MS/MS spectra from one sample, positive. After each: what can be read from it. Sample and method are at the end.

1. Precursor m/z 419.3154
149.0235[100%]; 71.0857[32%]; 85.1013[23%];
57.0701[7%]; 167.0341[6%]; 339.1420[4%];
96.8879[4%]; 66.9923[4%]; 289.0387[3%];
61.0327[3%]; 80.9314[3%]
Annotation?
Ranked ion formulas (unconfirmed): C26H43O4+ (score 0.89, explains 70%). If C26H43O4+: assigned ions: 167.0341 C8H7O4+, 149.0235 C8H5O3+, 85.1013 C6H13+, 71.0857 C5H11+, 57.0701 C4H9+. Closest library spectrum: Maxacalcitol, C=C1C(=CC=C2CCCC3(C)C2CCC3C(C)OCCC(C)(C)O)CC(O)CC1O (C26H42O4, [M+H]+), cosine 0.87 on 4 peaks; too weak to name it. Retention 29.5 min.

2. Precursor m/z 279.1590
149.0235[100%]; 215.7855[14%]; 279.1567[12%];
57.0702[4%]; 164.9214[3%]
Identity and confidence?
[M+H]+ of C16H22O4; a weak lead is Diisobutyl phthalate, CC(C)COC(=O)c1ccccc1C(=O)OCC(C)C or something close to it. Likely class: Benzene and substituted derivatives. (p = 0.53). Retention 29.5 min.
Peak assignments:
  m/z 149.0235 C8H5O3+
  m/z 279.1567 C16H23O4+ (precursor)
Structure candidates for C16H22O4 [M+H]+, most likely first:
  Dibutyl phthalate, CCCCOC(=O)c1ccccc1C(=O)OCCCC (30%)
  Diisobutyl phthalate, CC(C)COC(=O)c1ccccc1C(=O)OCC(C)C (12%)
  MEHP, CCCCC(CC)COC(=O)c1ccccc1C(=O)O (4%)
  none of these (54%)

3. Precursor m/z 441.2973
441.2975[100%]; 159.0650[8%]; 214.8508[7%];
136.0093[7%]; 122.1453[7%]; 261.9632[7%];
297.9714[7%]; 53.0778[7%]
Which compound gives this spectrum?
Ion formula C26H42NaO4+; adduct and structure open. This ion alone may not settle the call. Retention 29.3 min.

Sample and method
Source given for the study: environmental samples
Preparation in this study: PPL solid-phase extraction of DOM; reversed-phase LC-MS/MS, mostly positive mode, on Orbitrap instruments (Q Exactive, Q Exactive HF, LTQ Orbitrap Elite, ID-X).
Extract: PPL solid-phase extraction
Material: algae extract
Method: laboratory 24
Data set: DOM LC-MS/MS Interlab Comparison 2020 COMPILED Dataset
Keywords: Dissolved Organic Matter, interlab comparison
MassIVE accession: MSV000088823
